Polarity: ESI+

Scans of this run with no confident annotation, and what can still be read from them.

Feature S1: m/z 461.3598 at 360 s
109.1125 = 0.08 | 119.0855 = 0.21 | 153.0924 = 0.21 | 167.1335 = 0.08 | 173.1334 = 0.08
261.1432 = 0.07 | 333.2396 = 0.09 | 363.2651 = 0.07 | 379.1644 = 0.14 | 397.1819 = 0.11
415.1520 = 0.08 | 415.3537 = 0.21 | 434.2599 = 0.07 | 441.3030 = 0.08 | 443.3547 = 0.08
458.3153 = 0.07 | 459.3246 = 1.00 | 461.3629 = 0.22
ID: Neutral losses: CH2O2 to 415.3537. Low-mass fragments fit 173.1334 C13H17+, 119.0855 C9H11+.

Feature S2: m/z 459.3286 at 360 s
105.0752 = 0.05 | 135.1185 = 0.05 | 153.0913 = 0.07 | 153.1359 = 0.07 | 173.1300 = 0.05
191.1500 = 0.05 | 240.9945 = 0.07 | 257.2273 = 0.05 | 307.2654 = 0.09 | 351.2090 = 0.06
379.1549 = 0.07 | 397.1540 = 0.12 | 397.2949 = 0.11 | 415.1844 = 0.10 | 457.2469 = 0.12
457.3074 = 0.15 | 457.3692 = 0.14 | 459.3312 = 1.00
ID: Ion formula probably C23H48NaO7+. This ion alone may not settle the call.

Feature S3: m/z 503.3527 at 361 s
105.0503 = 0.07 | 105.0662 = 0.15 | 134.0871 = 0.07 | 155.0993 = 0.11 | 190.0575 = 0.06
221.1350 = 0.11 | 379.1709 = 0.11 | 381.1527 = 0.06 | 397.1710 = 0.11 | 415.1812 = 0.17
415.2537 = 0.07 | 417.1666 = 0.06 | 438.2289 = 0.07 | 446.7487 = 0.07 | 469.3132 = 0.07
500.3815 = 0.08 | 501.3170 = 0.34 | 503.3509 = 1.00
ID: Low-mass fragments fit 105.0662 C3H9N2O2+.

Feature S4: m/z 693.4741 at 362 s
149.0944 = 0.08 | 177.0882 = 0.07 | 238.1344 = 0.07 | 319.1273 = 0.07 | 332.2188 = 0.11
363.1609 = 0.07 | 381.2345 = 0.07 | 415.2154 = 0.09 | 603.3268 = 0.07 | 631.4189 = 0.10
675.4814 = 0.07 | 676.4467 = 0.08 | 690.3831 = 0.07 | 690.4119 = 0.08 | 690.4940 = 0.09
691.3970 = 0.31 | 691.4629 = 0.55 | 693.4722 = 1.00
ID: Neutral losses: NH3 to 676.4467.

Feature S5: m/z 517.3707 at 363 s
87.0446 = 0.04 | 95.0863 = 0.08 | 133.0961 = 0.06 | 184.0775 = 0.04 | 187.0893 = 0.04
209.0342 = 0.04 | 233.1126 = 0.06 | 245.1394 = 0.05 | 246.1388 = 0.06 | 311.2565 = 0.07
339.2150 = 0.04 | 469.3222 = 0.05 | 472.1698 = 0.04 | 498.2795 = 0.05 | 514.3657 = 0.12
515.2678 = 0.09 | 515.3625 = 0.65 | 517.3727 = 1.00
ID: Low-mass fragments fit 95.0863 C7H11+, 87.0446 C4H7O2+.

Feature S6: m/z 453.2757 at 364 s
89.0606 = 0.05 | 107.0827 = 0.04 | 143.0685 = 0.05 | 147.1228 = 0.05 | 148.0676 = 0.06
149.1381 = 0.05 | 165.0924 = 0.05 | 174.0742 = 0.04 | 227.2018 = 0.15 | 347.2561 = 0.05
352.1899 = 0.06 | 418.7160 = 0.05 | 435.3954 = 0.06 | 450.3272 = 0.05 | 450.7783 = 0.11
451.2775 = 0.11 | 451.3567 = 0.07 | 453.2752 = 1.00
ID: No annotation.

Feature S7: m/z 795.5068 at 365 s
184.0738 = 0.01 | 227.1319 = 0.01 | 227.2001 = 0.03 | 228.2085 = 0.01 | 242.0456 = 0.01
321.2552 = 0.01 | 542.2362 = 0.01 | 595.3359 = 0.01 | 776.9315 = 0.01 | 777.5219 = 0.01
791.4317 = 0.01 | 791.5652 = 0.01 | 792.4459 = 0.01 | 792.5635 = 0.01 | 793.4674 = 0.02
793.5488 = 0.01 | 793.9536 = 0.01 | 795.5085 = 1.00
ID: Ion formula C38H76NaO15+; adduct and structure open. This ion alone may not settle the call.

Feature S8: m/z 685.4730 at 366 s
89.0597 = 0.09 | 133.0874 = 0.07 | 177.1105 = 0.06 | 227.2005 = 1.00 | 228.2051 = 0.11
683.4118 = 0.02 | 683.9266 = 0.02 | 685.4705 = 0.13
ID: Tentatively CCCCCCCCCCCC(=O)OCCOCCOCCOCCOCCOCCOCCOCCOCCOCCOCCO or a related isomer (C34H68O13, [M+H]+). This scan alone may not settle the call. Estimated probability 0.54.
Peak assignments: 685.4705: precursor; 227.2005: C14H27O2+; 89.0597: C4H9O2+
Possible structures for C34H68O13 [M+H]+ (probability): CCCCCCCCCCCC(=O)OCCOCCOCCOCCOCCOCCOCCOCCOCCOCCOCCO (54%); not listed (46%)

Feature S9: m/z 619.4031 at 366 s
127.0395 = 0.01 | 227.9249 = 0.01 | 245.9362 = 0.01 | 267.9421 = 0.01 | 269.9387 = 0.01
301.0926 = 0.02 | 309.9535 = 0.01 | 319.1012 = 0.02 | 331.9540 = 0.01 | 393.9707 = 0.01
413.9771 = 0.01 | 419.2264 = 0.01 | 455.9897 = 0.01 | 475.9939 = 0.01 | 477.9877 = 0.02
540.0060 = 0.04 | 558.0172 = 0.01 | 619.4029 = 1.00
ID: Ion formula probably C30H60NaO11+. This scan alone may not settle the call.

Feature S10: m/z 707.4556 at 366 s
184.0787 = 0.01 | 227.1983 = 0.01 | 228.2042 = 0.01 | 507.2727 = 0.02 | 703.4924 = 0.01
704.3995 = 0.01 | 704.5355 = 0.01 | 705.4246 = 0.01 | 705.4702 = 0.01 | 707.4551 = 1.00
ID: Ion formula probably C34H68NaO13+. This scan alone may not settle the call.

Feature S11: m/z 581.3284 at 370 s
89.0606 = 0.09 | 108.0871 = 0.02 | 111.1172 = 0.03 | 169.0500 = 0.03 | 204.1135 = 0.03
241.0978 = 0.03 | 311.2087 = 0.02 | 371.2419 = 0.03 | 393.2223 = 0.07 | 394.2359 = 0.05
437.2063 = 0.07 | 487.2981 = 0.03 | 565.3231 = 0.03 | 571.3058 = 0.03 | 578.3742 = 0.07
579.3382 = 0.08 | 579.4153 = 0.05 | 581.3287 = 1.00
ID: Ion formula C29H50NaO10+; adduct and structure open. This scan alone may not settle the call.

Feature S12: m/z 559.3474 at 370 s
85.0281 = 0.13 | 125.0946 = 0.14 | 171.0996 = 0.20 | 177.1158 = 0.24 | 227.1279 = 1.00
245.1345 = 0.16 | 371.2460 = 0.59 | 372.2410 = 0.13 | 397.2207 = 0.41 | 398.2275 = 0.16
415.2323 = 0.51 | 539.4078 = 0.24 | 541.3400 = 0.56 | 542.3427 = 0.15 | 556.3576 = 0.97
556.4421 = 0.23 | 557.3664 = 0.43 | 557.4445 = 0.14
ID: Ion formula probably C29H51O10+. This scan alone may not settle the call.

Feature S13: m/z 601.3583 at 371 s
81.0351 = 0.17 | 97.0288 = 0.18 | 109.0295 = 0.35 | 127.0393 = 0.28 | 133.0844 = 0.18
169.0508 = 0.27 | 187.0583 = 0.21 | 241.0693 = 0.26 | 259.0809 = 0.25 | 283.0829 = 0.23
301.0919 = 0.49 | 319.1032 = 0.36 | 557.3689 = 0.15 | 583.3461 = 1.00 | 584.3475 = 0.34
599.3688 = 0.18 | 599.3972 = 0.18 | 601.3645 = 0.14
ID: Neutral losses: CO2 to 557.3689. Low-mass fragments fit 127.0393 C6H7O3+, 97.0288 C5H5O2+.

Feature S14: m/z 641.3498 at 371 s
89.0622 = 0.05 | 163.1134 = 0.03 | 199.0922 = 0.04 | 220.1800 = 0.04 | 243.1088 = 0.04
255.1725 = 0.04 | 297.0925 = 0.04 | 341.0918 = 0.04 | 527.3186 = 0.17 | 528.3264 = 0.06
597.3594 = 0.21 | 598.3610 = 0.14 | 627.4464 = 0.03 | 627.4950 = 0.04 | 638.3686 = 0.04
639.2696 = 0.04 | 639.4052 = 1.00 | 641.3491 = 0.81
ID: Ion formula C31H54NaO12+; adduct and structure open. This scan alone may not settle the call.

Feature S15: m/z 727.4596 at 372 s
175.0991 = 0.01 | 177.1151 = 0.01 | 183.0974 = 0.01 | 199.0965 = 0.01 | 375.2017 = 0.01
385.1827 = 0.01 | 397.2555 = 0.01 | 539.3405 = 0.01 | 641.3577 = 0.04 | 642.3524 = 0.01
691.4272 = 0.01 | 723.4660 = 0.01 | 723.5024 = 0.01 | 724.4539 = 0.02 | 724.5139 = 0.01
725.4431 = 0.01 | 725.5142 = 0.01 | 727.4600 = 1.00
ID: Ion formula probably C39H67O12+. This scan alone may not settle the call.

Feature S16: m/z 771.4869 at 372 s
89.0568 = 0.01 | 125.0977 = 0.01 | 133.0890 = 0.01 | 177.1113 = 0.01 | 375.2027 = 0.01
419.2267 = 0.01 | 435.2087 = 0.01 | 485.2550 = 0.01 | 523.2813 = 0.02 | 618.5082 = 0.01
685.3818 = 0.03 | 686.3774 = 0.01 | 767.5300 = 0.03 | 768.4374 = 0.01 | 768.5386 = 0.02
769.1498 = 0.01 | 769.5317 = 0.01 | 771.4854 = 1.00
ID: Ion formula probably C41H71O13+. This scan alone may not settle the call.

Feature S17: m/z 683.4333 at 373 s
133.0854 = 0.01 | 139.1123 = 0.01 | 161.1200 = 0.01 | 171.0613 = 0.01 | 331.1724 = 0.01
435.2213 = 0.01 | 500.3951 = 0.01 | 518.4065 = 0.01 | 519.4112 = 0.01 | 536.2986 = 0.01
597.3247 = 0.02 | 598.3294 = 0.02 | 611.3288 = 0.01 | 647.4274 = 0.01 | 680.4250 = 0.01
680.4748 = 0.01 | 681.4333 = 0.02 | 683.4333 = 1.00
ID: Ion formula probably C37H63O11+. This scan alone may not settle the call.

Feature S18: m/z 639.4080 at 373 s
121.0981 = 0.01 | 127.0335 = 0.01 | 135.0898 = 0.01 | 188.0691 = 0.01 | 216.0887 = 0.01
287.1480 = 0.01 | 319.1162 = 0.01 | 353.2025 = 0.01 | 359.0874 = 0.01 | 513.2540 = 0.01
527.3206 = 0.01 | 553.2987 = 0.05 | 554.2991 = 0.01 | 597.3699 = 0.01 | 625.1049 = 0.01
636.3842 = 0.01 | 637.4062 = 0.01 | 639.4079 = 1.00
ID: Ion formula probably C33H60NaO10+. This scan alone may not settle the call.

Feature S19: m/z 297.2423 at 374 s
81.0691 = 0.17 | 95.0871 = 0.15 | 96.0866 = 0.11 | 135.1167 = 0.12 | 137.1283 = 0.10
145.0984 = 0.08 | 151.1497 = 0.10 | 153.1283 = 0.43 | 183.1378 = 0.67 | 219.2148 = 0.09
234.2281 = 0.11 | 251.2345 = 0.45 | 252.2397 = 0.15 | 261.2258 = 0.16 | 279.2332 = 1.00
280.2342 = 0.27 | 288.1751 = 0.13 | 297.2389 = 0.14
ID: C18H33O3+; most likely C18H32O3 as [M+H]+. No structure assigned. Estimated probability 0.81.
Peak assignments: 279.2332: C18H31O2+ loss of H2O; 183.1378: C11H19O2+ loss of C7H14O; 153.1283: C10H17O+ loss of C8H16O2; 135.1167: C10H15+ loss of C8H18O3; 81.0691: C6H9+

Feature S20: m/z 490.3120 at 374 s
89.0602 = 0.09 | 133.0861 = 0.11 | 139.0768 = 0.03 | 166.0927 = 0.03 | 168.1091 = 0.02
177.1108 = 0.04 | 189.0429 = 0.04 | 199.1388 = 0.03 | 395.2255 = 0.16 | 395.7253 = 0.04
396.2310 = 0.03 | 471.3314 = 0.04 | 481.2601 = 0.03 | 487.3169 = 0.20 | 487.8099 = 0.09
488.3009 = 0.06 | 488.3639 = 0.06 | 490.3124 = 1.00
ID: Low-mass fragments fit 133.0861 C6H13O3+, 89.0602 C4H9O2+.

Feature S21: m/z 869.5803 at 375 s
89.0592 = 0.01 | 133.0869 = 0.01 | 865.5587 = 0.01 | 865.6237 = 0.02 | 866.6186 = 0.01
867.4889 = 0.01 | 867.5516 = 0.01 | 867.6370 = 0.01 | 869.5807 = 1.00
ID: Ion formula probably C42H86NaO16+. This ion alone may not settle the call.

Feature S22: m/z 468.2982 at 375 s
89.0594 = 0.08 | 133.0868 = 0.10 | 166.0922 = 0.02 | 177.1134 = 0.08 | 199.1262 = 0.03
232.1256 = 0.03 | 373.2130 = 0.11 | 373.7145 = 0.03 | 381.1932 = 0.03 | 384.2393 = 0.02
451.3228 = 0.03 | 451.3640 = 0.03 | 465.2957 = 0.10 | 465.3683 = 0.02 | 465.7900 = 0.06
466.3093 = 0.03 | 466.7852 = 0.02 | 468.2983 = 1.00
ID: Low-mass fragments fit 133.0868 C6H13O3+, 89.0594 C4H9O2+.

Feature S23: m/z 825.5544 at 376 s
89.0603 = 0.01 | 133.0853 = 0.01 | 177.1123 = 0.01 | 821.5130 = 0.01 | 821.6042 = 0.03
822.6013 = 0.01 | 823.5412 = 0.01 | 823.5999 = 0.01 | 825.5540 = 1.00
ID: Ion formula probably C40H82NaO15+. This ion alone may not settle the call.

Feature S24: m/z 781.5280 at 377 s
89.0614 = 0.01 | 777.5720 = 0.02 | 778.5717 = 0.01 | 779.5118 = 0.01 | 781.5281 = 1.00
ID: Ion formula probably C38H78NaO14+. This ion alone may not settle the call.

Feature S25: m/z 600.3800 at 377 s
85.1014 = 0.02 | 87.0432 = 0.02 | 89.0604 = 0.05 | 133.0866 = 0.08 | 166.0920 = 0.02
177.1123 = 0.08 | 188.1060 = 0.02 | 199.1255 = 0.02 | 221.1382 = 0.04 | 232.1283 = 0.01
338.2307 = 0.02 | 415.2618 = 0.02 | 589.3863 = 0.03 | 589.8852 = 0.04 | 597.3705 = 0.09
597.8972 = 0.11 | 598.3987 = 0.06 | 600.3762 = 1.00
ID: Low-mass fragments fit 133.0866 C6H13O3+, 89.0604 C4H9O2+, 85.1014 C6H13+.
